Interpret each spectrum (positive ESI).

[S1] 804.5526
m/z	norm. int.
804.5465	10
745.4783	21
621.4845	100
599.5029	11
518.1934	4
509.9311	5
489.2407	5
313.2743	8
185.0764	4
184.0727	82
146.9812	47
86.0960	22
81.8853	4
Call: Best ion formula, uncertain: C44H80NNaO8P+. It comes off at 34.2 min.
Peaks:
86.0960: C5H12N+
146.9812: C2H5NaO4P+
599.5029: C39H67O4+
745.4783: C41H71NaO8P+ (loss of C3H9N)
804.5465: precursor

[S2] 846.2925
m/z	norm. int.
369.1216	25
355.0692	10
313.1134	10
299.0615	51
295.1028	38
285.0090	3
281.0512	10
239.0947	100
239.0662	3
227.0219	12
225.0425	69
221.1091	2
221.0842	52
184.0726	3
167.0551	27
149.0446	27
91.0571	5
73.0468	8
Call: Reads as siloxane background ion. It comes off at 34.3 min.

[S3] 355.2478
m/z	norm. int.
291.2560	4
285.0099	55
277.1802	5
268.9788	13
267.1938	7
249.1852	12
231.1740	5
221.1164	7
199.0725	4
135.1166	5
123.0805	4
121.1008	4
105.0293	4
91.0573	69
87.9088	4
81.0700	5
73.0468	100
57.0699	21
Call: Reads as siloxane background ion. It comes off at 34.3 min.

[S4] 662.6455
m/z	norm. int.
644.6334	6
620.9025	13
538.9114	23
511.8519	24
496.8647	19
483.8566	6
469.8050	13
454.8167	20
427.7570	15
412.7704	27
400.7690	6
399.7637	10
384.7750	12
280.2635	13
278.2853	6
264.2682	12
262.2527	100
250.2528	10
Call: A weak lead: Cer 43:2;O2, C43H83NO3, [M+H]+. Some main peaks are unassigned, so the spectrum may be mixed. It comes off at 34.3 min.

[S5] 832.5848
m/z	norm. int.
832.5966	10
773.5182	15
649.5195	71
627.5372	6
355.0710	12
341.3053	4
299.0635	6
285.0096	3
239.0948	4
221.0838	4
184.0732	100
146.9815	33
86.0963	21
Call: The ion is C46H84NNaO8P+. Likely class: Glycerophospholipids. This scan alone may not settle the call. It comes off at 34.3 min.
Peaks:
86.0963: C5H12N+
146.9815: C2H5NaO4P+
299.0635: C11H17NaO6P+
649.5195: C43H69O4+ (loss of C3H15NNaO4P)

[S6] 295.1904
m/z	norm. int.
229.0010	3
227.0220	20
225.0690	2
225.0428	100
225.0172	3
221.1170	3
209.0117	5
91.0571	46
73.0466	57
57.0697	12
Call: Reads as siloxane background ion. It comes off at 34.3 min.

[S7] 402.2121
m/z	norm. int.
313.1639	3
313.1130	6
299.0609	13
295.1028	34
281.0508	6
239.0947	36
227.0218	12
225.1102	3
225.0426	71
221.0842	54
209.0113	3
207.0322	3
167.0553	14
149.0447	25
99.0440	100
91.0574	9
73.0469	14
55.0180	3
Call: Reads as siloxane background ion. It comes off at 34.4 min.

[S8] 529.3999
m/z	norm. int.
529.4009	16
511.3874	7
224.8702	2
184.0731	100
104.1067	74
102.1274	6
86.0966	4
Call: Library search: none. Formula candidates: C32H53N2O4+ 0.88. Assuming C32H53N2O4+: peaks explained: 511.3874 C32H51N2O3+, 104.1067 C5H14NO+, 102.1274 C6H16N+, 86.0966 C5H12N+. It comes off at 34.4 min.

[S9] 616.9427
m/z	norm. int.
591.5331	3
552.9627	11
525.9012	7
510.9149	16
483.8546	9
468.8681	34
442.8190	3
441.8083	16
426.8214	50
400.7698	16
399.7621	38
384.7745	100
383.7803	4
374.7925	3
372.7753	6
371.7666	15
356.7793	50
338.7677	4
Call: Reads as inorganic or metal-containing ion. It comes off at 34.4 min.

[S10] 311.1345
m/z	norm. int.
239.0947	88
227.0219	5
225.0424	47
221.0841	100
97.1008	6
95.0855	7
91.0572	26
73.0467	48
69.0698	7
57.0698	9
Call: Reads as siloxane background ion. It comes off at 34.4 min.

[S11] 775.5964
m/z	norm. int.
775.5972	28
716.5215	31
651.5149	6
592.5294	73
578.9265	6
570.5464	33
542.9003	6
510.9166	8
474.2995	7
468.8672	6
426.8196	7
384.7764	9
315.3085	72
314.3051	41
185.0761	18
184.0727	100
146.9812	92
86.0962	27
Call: A weak lead: PC 34:2, C42H80NO8P, [M+NH4]+. It comes off at 34.4 min.
Peaks:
86.0962: C5H12N+
184.0727: C5H15NO4P+
314.3051: C19H40NO2+
592.5294: C37H70NO4+ (loss of C5H14NO4P)
716.5215: C39H75NO8P+ (loss of C3H9N)
775.5972: precursor

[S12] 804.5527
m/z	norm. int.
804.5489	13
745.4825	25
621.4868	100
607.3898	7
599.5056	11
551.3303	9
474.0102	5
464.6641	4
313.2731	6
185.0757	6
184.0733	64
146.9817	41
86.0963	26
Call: Best ion formula, uncertain: C44H80NNaO8P+. Likely class: Glycerophospholipids. It comes off at 34.4 min.
Peaks:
86.0963: C5H12N+
146.9817: C2H5NaO4P+
313.2731: C19H37O3+
599.5056: C42H65NO+•
621.4868: C41H65O4+ (loss of C3H15NNaO4P)
804.5489: precursor

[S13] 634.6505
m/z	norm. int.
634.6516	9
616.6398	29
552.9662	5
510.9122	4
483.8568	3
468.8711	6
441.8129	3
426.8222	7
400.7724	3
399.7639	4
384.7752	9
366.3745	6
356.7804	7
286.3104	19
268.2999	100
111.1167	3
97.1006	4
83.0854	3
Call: Likely formula C42H83NO2 ([M+H]+, ion C42H84NO2+). This scan alone may not settle the call. It comes off at 34.5 min.
Ranked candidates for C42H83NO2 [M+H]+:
N-[(2S,3R)-3-hydroxyoctadecan-2-yl]tetracos-15-enamide, CCCCCCCCC=CCCCCCCCCCCCCCC(=O)NC(C)C(O)CCCCCCCCCCCCCCC (10%)
CCCCCCCCC=CCCCCCCCCCCCCCC(=O)NCCCCCCCCCCCCCCCCCCO (in silico) (5%)
not listed (85%)
Peaks:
97.1006: C7H13+
268.2999: C18H38N+
286.3104: C18H40NO+
634.6516: precursor

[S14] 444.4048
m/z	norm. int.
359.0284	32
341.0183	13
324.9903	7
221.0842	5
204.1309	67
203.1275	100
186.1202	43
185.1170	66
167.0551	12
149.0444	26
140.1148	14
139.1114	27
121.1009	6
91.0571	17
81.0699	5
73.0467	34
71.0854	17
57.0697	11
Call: Likely formula C26H50O4 ([M+NH4]+, ion C26H54NO4+). Some main peaks are unassigned, so the spectrum may be mixed. It comes off at 34.5 min.

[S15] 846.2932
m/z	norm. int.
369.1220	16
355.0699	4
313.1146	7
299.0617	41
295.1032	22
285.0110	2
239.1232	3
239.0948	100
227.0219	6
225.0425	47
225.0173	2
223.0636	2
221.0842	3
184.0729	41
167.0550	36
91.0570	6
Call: Reads as siloxane background ion. It comes off at 34.5 min.

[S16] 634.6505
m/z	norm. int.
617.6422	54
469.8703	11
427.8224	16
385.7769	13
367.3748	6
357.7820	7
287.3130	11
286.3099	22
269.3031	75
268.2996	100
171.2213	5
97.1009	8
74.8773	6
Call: Likely formula C42H83NO2 ([M+H]+, ion C42H84NO2+). It comes off at 34.5 min.

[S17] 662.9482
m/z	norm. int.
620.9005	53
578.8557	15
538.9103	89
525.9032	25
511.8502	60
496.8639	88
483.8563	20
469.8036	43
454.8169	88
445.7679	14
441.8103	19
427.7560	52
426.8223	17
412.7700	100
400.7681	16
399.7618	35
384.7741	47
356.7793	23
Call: Reads as inorganic or metal-containing ion. It comes off at 34.5 min.

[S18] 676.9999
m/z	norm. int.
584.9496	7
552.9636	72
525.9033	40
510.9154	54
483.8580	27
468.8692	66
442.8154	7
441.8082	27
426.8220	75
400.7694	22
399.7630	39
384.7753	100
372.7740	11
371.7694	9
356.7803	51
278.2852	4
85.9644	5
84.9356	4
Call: Reads as inorganic or metal-containing ion. It comes off at 34.5 min.

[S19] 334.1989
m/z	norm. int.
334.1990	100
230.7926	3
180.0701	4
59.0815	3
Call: Best ion formula, uncertain: C17H29NNaO4+. This ion alone may not settle the call. It comes off at 34.5 min.

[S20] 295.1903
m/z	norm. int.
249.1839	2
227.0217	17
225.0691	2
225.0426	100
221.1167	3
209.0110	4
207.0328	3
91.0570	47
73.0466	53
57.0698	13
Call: Reads as siloxane background ion. It comes off at 34.5 min.

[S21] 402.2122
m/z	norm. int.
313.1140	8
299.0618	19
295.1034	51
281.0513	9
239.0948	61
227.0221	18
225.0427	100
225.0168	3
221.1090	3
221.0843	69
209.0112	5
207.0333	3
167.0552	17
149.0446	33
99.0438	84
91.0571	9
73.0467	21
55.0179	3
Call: Reads as siloxane background ion. It comes off at 34.6 min.

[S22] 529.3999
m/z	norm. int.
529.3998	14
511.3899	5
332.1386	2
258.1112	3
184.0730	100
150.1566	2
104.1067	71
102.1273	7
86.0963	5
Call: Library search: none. Formula candidates: C32H53N2O4+ 0.88. Assuming C32H53N2O4+: assigned ions: 511.3899 C32H51N2O3+, 104.1067 C5H14NO+, 102.1273 C6H16N+, 86.0963 C5H12N+. It comes off at 34.6 min.

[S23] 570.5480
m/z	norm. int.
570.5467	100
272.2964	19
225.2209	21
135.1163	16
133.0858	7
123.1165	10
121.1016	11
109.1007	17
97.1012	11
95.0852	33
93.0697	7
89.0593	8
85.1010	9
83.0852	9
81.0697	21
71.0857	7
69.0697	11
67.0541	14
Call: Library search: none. No formula scored well. By mass alone: 135.1163 C10H15+, 133.0858 C6H13O3+, 123.1165 C9H15+, 109.1007 C8H13+, 97.1012 C7H13+, 95.0852 C7H11+, 93.0697 C7H9+, 89.0593 C4H9O2+, 85.1010 C6H13+, 83.0852 C6H11+, 81.0697 C6H9+, 71.0857 C5H11+, 69.0697 C5H9+, 67.0541 C5H7+. Possible markers: 133.0858 (polyethylene glycol unit), 89.0593 (polyethylene glycol unit). It comes off at 34.6 min.

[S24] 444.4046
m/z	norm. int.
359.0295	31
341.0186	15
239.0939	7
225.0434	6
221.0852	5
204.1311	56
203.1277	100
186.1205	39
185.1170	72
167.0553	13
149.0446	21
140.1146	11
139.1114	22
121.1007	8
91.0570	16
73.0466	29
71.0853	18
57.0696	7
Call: Likely formula C26H50O4 ([M+NH4]+, ion C26H54NO4+). Some main peaks are unassigned, so the spectrum may be mixed. It comes off at 34.7 min.

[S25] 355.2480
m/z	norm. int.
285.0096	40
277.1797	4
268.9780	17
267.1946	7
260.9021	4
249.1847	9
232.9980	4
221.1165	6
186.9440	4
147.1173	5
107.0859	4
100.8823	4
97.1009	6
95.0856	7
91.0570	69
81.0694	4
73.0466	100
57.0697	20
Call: Reads as siloxane background ion. It comes off at 34.7 min.

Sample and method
Source: Homo sapiens
MS platform: Orbitrap Eclipse
Material: plasma (NIST SRM 1950 reference material)
Dataset: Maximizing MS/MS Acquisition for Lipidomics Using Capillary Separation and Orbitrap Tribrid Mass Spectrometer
